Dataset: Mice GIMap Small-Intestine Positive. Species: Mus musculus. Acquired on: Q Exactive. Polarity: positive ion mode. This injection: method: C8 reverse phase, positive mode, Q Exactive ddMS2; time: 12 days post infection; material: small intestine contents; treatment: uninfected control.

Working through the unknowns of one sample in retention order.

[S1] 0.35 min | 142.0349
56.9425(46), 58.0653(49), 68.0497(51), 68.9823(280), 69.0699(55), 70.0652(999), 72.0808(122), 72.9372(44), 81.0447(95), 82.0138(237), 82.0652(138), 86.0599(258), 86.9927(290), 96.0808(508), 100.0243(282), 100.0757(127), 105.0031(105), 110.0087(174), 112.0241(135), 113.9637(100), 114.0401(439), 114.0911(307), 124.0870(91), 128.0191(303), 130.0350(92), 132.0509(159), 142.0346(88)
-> Mass differences fit CO to 114.0401, CH4O to 110.0087, C2H2O to 100.0243, C2H4O2 to 82.0138. Formula: undetermined. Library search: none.

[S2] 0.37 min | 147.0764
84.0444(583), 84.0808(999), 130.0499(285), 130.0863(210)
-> The ion is C5H11N2O3+.

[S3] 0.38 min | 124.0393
53.0389(6) (C4H5+ (loss of C2HNO2)), 78.0339(24) (C5H4N+ (loss of CH2O2)), 80.0495(119) (C5H6N+ (loss of CO2)), 96.0444(107) (C5H6NO+ (loss of CO)), 124.0393(999) (precursor)
-> Likely nicotinic acid, O=C(O)c1cccnc1 or a close isomer (C6H5NO2, [M+H]+). Estimated probability 0.75.
Ranked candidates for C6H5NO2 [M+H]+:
0.37 nicotinic acid, O=C(O)c1cccnc1
0.07 Isonicotinic acid, O=C(O)c1ccncc1
0.03 1,4-dihydrofuro[3,4-b]pyrrol-6-one, O=C1OCc2cc[nH]c21
0.53 something else

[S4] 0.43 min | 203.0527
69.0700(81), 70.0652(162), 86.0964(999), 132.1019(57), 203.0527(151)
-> Formula: undetermined. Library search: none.

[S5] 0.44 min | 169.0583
70.0652(132) (C4H8N+ (loss of CH2NNaO3)), 121.0842(178), 123.0913(55), 124.0366(75) (C4H7NNaO2+ (loss of CH3NO)), 151.0478(999) (C5H8N2NaO2+ (loss of H2O)), 151.0857(58), 152.0320(381) (C5H7NNaO3+ (loss of NH3)), 152.0697(73), 169.0583(175) (precursor)
-> [M+Na]+ of C5H10N2O3; best candidate, uncertain: Glutamine, NC(=O)CCC(N)C(=O)O. Estimated probability 0.51.
Ranked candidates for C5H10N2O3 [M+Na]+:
0.51 Glutamine, NC(=O)CCC(N)C(=O)O
0.05 Isoglutamine, NC(=O)C(N)CCC(=O)O
0.44 something else

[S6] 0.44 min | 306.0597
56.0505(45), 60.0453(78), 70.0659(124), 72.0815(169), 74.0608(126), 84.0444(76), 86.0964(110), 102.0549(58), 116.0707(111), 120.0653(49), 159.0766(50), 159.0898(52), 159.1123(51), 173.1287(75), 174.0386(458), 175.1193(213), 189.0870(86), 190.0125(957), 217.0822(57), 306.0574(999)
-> Small ions: 159.0766 C6H11N2O3+, 120.0653 C4H10NO3+, 116.0707 C5H10NO2+, 102.0549 C4H8NO2+, 86.0964 C5H12N+, 84.0444 C4H6NO+. Ranked ion formulas (unconfirmed): C8H13N5O6P+, score 0.11. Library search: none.

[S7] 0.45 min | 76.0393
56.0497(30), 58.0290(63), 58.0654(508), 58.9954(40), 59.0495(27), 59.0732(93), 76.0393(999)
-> C2H6NO2+; most likely C2H5NO2 as [M+H]+. No structure assigned.

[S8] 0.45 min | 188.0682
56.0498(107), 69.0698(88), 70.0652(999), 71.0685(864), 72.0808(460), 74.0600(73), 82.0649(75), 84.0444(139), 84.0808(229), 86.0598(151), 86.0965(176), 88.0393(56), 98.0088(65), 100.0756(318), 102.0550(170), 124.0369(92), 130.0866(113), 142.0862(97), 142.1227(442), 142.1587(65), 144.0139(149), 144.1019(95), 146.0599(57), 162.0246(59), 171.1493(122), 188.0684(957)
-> Tentative composition C9H11NNaO2+. This ion alone may not settle the call.

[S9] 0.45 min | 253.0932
70.0652(86) (C4H8N+), 110.0713(91) (C5H8N3+), 119.0492(40) (C8H7O+), 120.0808(271) (C8H10N+), 123.0441(56) (C7H7O2+), 136.0758(227) (C8H10NO+), 137.0458(999) (C5H5N4O+ (piece *n1cnc2c(=O)[nH]cnc21)), 156.0768(44) (C6H10N3O2+ (loss of C4H3NO2)), 165.0547(126), 182.0813(286) (C9H12NO3+ (loss of CHN3O))
-> [M+H]+ of C10H12N4O4, probably Deoxyinosine, O=c1[nH]cnc2c1ncn2C1CC(O)C(CO)O1. Class: Purine nucleosides. Estimated probability 0.75.
Ranked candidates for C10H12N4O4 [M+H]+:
0.75 Deoxyinosine, O=c1[nH]cnc2c1ncn2C1CC(O)C(CO)O1
0.25 something else

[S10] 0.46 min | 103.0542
51.0233(17) (C4H3+ (loss of C4H4)), 53.0389(175) (C4H5+ (loss of C4H2)), 55.0181(9), 57.0532(16), 77.0386(68) (C6H5+ (loss of C2H2)), 81.0336(17), 86.0600(32), 86.0964(12), 95.0491(190), 103.0542(999) (precursor)
-> The ion is C8H7+. Estimated probability 1.00.

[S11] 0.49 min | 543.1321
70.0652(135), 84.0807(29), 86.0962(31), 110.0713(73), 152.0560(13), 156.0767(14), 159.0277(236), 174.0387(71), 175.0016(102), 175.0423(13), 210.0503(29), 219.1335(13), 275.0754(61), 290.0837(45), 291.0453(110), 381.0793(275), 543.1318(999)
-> Mass differences fit C6H10O5 to 381.0793. Small ions: 110.0713 C5H8N3+, 86.0962 C5H12N+, 84.0807 C5H10N+, 70.0652 C4H8N+. Formula: undetermined. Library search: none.

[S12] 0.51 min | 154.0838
56.0497(92) (C3H6N+ (loss of C5H6O2)), 67.0544(32) (C5H7+ (loss of C3H5NO2)), 68.0495(30) (C4H6N+ (loss of C4H6O2)), 69.0700(42) (C5H9+ (loss of C3H3NO2)), 70.0652(145) (C4H8N+ (loss of C4H4O2)), 80.0494(39) (C5H6N+ (loss of C3H6O2)), 82.0652(71) (C5H8N+ (loss of C3H4O2)), 84.0443(73) (C4H6NO+ (loss of C4H6O)), 84.0808(109) (C5H10N+ (loss of C3H2O2)), 95.0604(104), 98.0602(46) (C5H8NO+ (loss of C3H4O)), 98.0965(87) (C6H12N+ (loss of C2O2)), 108.0555(38), 108.0808(443) (C7H10N+ (loss of CH2O2)), 112.0756(37) (C6H10NO+ (loss of C2H2O)), 112.0867(32), 113.0092(103), 126.0551(93) (C6H8NO2+ (loss of C2H4)), 126.0911(140) (C7H12NO+ (loss of CO)), 130.0168(30), 130.9818(40), 131.0196(127), 136.0484(740), 136.0759(150) (C8H10NO+ (loss of H2O)), 137.0347(39), 137.0705(35), 154.0858(999) (precursor)
-> C8H12NO2+; most likely C8H11NO2 as [M+H]+. No structure assigned. Estimated probability 0.78.

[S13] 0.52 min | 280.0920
56.0498(56) (C3H6N+), 70.0652(291) (C4H8N+), 71.0686(90), 72.0808(44) (C4H10N+), 84.0444(83) (C4H6NO+), 84.0809(53) (C5H10N+), 86.0964(267) (C5H12N+), 104.0529(49), 104.1070(921) (C5H14NO+ choline), 120.0808(368) (C8H10N+), 133.0610(40), 150.0584(49), 151.0619(53), 221.0185(999) (C5H11NaO6P+ (piece *CCOP(=O)([O-])OCC(O)CO)), 235.1806(45), 262.1286(87), 280.0918(770) (precursor)
-> [M+Na]+ of C8H20NO6P, probably Glycero-3-phosphocholine, C[N+](C)(C)CCOP(=O)([O-])OCC(O)CO. Class: Glycerophospholipids. Estimated probability 0.84.
Ranked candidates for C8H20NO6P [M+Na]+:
0.84 Glycero-3-phosphocholine, C[N+](C)(C)CCOP(=O)([O-])OCC(O)CO
0.04 beta-glycerylphosphocholine, C[N+](C)(C)CCOP(=O)([O-])OC(CO)CO
0.12 something else

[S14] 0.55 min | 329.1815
55.0546(74) (C4H7+), 70.0652(852) (C4H8N+), 72.0808(999) (C4H10N+), 87.0553(95) (C3H7N2O+), 116.0706(487) (C5H10NO2+), 124.0756(44) (C7H10NO+), 125.0709(85) (C6H9N2O+), 127.0866(106) (C6H11N2O+), 169.0970(133) (C8H13N2O2+), 171.0764(75) (C7H11N2O3+), 186.1237(61) (C8H16N3O2+), 195.0763(75) (C9H11N2O3+), 196.0604(351) (C9H10NO4+), 197.0919(116) (C9H13N2O3+), 212.1030(65) (C9H14N3O3+), 213.0869(70) (C9H13N2O4+), 214.1185(534) (C9H16N3O3+), 215.1390(144) (C10H19N2O3+), 225.1232(100) (C11H17N2O3+), 230.1133(61) (C9H16N3O4+ (loss of C5H9NO)), 253.1181(49) (C12H17N2O4+ (loss of C2H8N2O)), 295.1284(130), 311.1313(60), 312.1551(127) (C14H22N3O5+ (loss of NH3))
-> [M+H]+ of C14H24N4O5; a weak lead is Val-Asn-Pro, CC(C)C(N)C(=O)NC(CC(N)=O)C(=O)N1CCCC1C(=O)O or something close to it. Estimated probability 0.66.
Ranked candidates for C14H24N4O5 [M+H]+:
0.66 Val-Asn-Pro, CC(C)C(N)C(=O)NC(CC(N)=O)C(=O)N1CCCC1C(=O)O
0.34 something else

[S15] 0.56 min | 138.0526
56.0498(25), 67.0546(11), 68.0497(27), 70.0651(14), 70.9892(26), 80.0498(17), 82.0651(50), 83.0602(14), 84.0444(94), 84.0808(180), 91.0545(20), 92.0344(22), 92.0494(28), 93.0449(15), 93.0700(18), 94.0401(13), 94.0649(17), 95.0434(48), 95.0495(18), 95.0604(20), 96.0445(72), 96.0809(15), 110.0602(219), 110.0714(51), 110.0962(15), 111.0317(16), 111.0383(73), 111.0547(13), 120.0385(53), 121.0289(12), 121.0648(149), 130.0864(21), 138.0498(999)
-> Small ions: 96.0445 C5H6NO+, 94.0401 C4H4N3+, 93.0449 C5H5N2+, 84.0444 C4H6NO+, 82.0651 C5H8N+, 70.0651 C4H8N+, 68.0497 C4H6N+, 67.0546 C5H7+, 56.0498 C3H6N+. Formula: undetermined. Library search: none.

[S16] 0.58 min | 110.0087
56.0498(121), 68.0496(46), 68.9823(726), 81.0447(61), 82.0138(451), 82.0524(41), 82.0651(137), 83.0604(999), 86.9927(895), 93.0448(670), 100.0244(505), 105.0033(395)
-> Probably not a sample metabolite as such: magnesium adduct ion, MgC3H4NO2+. Estimated probability 0.80.
